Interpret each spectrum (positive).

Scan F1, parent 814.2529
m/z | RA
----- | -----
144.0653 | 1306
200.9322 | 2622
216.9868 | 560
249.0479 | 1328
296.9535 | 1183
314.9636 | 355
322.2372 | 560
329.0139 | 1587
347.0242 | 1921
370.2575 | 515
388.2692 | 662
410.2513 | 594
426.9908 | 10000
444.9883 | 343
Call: Ion formula probably C29H51N3NaO18P2+. This ion alone may not settle the call. (p = 0.56). It comes off at 440 s.

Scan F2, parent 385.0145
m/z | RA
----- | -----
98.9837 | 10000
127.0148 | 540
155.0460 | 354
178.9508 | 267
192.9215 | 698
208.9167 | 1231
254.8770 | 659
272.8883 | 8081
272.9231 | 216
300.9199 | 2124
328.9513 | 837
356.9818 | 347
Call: Likely inorganic or metal-containing ion. (p = 0.80). It comes off at 471 s.

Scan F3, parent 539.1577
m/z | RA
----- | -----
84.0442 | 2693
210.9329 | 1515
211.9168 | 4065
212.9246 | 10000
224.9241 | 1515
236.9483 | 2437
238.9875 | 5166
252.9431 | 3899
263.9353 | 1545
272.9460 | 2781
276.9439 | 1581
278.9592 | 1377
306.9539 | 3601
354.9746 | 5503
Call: Low-mass fragments fit 84.0442 C4H6NO+. Often a marker: 84.0442 (glutamate or glutamine fragment); isomers are possible. It comes off at 490 s.

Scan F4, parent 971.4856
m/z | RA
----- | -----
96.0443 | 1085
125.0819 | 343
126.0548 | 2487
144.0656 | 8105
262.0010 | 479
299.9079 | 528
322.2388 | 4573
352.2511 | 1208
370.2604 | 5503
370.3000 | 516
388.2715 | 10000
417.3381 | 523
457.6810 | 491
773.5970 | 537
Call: Low-mass fragments fit 144.0656 C6H10NO3+, 126.0548 C6H8NO2+, 96.0443 C5H6NO+. It comes off at 490 s.

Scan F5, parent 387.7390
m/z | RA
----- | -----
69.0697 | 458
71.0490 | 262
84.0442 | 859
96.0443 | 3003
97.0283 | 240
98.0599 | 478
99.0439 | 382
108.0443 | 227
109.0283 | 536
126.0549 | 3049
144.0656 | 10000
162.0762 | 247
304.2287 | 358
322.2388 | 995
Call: Low-mass fragments fit 144.0656 C6H10NO3+, 126.0549 C6H8NO2+, 109.0283 C6H5O2+, 96.0443 C5H6NO+, 84.0442 C4H6NO+. It comes off at 491 s.

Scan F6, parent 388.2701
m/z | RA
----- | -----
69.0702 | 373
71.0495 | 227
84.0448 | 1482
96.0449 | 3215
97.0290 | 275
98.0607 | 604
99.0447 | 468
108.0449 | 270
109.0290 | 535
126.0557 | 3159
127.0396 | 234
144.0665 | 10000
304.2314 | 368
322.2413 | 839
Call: Main product ions: 126.0557 C6H8NO2+, 109.0290 C6H5O2+, 99.0447 C5H7O2+, 98.0607 C5H8NO+, 96.0449 C5H6NO+, 84.0448 C4H6NO+. Composition C20H38NO6+; not identified further. It comes off at 528 s.

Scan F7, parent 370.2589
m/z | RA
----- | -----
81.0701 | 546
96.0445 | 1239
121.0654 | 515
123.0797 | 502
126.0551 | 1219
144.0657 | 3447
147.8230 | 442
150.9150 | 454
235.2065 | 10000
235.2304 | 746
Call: Composition C20H36NO5+; not identified further. It comes off at 528 s.

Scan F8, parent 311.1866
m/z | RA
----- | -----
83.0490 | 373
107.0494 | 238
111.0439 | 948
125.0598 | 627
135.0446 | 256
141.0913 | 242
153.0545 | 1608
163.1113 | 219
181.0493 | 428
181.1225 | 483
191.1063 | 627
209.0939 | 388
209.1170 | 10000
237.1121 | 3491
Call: Likely formula C17H26O5 ([M+H]+, ion C17H27O5+). (p = 0.90). It comes off at 531 s.

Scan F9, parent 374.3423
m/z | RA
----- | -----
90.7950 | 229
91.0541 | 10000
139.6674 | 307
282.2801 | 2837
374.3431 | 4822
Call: Likely formula C25H44NO ([M]+, ion C25H44NO+). (p = 0.84). It comes off at 540 s.
Possible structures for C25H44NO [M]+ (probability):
  0.49 benzyl-hexadecanoyl-dimethylazanium, CCCCCCCCCCCCCCCC(=O)[N+](C)(C)Cc1ccccc1
  0.04 CC(=O)CCCCCCCCCCCCCC[N+](C)(C)Cc1ccccc1 (in silico)
  0.47 something else

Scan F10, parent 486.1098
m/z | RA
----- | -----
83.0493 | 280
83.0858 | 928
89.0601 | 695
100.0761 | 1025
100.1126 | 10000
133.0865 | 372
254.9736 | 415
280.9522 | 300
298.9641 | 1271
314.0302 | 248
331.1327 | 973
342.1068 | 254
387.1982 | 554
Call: Low-mass fragments fit 89.0601 C4H9O2+, 83.0858 C6H11+. It comes off at 549 s.

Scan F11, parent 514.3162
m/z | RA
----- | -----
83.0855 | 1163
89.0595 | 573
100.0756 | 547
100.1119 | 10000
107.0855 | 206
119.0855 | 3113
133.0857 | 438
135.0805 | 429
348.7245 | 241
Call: Main product ions: 119.0855 C9H11+, 100.1119 C6H14N+, 83.0855 C6H11+. Ion formula probably C30H44NO6+. (p = 0.81). It comes off at 553 s.

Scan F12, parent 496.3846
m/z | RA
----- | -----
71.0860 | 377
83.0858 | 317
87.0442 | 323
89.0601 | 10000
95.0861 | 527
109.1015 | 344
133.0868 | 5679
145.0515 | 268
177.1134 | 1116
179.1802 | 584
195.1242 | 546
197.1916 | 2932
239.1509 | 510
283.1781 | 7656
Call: Ion formula probably C25H54NO8+. The call may need more than this one scan. (p = 0.70). It comes off at 565 s.
Possible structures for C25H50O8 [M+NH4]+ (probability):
  0.32 CCCCCCCCCCCCOCCOCCOCCOCCOCCOCC(=O)OC
  0.68 something else

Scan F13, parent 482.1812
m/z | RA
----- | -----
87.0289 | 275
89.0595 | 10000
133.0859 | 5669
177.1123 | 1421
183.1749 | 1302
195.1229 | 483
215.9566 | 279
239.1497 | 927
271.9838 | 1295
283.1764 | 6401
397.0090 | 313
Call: Low-mass fragments fit 89.0595 C4H9O2+. Often a marker: 89.0595 (polyethylene glycol unit); isomers are possible. It comes off at 571 s.

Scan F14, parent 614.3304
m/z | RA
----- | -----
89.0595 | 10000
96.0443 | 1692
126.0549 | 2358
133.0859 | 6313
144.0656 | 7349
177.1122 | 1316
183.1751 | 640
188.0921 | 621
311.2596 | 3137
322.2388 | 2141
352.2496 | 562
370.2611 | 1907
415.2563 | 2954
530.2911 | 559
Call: Low-mass fragments fit 144.0656 C6H10NO3+, 126.0549 C6H8NO2+, 96.0443 C5H6NO+, 89.0595 C4H9O2+. Often a marker: 89.0595 (polyethylene glycol unit); isomers are possible. It comes off at 573 s.

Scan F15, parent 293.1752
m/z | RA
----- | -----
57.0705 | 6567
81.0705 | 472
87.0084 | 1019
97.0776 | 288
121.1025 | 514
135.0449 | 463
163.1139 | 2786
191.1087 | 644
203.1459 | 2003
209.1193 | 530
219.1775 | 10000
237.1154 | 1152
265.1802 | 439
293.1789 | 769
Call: Ion formula probably C17H25O4+. The call may need more than this one scan. Some main peaks are unassigned, so the spectrum may be mixed. It comes off at 581 s.

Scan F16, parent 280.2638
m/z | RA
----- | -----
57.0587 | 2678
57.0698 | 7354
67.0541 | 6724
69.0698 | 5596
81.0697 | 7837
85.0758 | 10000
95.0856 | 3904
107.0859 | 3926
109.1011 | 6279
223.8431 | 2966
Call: Fragment formulas: 109.1011 C8H13+, 81.0697 C6H9+, 67.0541 C5H7+, 57.0698 C4H9+. Composition C18H34NO+; not identified further. (p = 1.00). It comes off at 581 s.

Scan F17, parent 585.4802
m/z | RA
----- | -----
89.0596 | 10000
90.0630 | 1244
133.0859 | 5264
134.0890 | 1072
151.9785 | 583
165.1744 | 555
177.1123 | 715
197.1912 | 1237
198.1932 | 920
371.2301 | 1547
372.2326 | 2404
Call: Low-mass fragments fit 89.0596 C4H9O2+. Often a marker: 89.0596 (polyethylene glycol unit); isomers are possible. It comes off at 585 s.

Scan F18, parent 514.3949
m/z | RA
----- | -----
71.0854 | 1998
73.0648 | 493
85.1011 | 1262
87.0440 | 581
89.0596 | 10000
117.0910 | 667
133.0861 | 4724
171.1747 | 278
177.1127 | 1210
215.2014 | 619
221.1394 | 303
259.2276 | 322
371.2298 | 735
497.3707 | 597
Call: [M+NH4]+ of C25H52O9; best candidate, uncertain: CCCCCCCCCOCCOCCOCCOCCOCCOCCOCCOCCO. Class: Organooxygen compounds. (p = 0.64). It comes off at 589 s.
Possible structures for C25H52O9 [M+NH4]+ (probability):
  0.64 CCCCCCCCCOCCOCCOCCOCCOCCOCCOCCOCCO
  0.36 something else

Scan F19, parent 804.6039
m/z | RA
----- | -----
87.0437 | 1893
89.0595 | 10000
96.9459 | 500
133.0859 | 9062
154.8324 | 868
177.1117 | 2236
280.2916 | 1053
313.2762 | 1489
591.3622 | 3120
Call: Ion formula probably C40H86NO14+. Class: Organooxygen compounds. (p = 0.50). It comes off at 606 s.
Possible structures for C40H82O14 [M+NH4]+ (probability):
  0.42 CCCCCCCCCCCCCCOCCOCCOCCOCCOCCOCCOCCOCCOCCOCCOCCOCCOCCO
  0.58 something else

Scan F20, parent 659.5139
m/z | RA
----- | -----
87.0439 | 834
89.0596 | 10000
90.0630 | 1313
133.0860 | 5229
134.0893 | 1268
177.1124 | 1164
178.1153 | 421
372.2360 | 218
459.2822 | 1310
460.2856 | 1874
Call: Composition C33H72NO11+; not identified further. The selected precursor is its M+1 isotope peak. (p = 0.91). It comes off at 612 s.

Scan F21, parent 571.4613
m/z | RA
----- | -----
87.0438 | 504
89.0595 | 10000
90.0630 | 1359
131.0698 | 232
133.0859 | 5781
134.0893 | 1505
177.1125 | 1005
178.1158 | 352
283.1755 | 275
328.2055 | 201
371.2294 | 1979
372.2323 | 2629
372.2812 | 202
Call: Likely formula C29H60O9 ([M+NH4]+, ion C29H64NO9+). The selected precursor is its M+1 isotope peak. (p = 0.88). It comes off at 612 s.

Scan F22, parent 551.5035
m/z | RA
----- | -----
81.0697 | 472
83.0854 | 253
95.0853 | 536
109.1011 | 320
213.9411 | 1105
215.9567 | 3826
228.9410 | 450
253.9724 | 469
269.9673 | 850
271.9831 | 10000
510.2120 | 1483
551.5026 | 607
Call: Ion formula probably C35H67O4+. A better scan would help confirm this. Some main peaks are unassigned, so the spectrum may be mixed. It comes off at 614 s.

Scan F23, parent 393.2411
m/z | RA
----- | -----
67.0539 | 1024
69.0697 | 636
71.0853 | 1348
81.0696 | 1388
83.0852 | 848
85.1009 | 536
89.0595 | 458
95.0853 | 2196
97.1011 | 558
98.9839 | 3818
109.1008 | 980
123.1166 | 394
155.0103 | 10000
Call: Composition C19H38O6P+; not identified further. Class: Glycerophospholipids. (p = 0.99). It comes off at 615 s.

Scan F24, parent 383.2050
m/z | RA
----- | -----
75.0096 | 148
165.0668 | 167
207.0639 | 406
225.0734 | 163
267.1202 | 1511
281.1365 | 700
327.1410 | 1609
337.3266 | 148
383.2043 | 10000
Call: Mass differences fit C4H8 to 327.1410. [M+Na]+ of C18H32O7, probably Tributyl citrate, CCCCOC(=O)CC(O)(CC(=O)OCCCC)C(=O)OCCCC. Class: Carboxylic acids and derivatives. (p = 0.87). It comes off at 618 s.
Possible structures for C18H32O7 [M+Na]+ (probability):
  0.87 Tributyl citrate, CCCCOC(=O)CC(O)(CC(=O)OCCCC)C(=O)OCCCC
  0.06 tris(2-methylpropyl) 2-hydroxypropane-1,2,3-tricarboxylate, CC(C)COC(=O)CC(O)(CC(=O)OCC(C)C)C(=O)OCC(C)C
  0.07 something else

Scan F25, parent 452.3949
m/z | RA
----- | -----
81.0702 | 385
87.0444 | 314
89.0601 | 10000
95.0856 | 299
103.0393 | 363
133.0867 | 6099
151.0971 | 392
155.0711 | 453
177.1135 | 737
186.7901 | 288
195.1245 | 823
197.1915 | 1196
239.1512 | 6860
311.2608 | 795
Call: Likely CCCCCCCCCCCCCCOCCOCCOCCOCCOCCO or a close isomer (C24H50O6, [M+NH4]+). (p = 0.75). It comes off at 619 s.
Possible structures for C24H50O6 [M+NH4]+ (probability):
  0.75 CCCCCCCCCCCCCCOCCOCCOCCOCCOCCO
  0.25 something else

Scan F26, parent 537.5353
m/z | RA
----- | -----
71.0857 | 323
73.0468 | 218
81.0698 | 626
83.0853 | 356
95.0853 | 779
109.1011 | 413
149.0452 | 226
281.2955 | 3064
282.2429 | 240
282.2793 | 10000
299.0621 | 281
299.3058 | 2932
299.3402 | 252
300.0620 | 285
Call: Fragment formulas: 299.3058 C18H39N2O+, 282.2793 C18H36NO+, 281.2955 C18H37N2+, 109.1011 C8H13+, 95.0853 C7H11+, 81.0698 C6H9+. Likely N-[2-(hexadecanoylamino)ethyl]hexadecanamide, CCCCCCCCCCCCCCCC(=O)NCCNC(=O)CCCCCCCCCCCCCCC or a close isomer (C34H68N2O2, [M+H]+). (p = 0.71). It comes off at 620 s.
Possible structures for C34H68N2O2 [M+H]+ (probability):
  0.71 N-[2-(hexadecanoylamino)ethyl]hexadecanamide, CCCCCCCCCCCCCCCC(=O)NCCNC(=O)CCCCCCCCCCCCCCC
  0.04 2-hexyl-N-[2-(2-hexyldecanoylamino)ethyl]decanamide, CCCCCCCCC(CCCCCC)C(=O)NCCNC(=O)C(CCCCCC)CCCCCCCC
  0.25 something else

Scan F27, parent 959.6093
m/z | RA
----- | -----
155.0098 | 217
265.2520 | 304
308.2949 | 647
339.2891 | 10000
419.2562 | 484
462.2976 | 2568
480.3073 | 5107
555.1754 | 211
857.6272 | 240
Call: Ion formula probably C46H93N2O14P2+. (p = 0.77). It comes off at 623 s.

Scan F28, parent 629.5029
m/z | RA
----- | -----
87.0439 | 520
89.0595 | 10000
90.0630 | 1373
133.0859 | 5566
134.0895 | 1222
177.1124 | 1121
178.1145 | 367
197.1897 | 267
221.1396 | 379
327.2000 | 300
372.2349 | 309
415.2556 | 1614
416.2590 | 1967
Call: [M+NH4]+ of C32H66O10; a weak lead is CCCCCCCCCCCCCCOCCOCCOCCOCCOCCOCCOCCOCCOCCO or something close to it. The selected precursor is its M+1 isotope peak. (p = 0.59). It comes off at 627 s.

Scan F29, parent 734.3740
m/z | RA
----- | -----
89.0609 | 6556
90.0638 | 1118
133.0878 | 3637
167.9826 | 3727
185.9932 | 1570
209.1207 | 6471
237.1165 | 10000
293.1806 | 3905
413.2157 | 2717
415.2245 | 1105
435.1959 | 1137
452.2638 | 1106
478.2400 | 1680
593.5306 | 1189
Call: Ion formula probably C34H52N7O11+. The call may need more than this one scan. It comes off at 636 s.

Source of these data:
Species: Escherichia coli
MS platform: Orbitrap ID-X
Preparation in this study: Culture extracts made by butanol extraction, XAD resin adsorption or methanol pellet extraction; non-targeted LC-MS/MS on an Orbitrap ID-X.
Method: Orbitrap ID-X LC-MS/MS
Extract: methanol pellet extraction
Title: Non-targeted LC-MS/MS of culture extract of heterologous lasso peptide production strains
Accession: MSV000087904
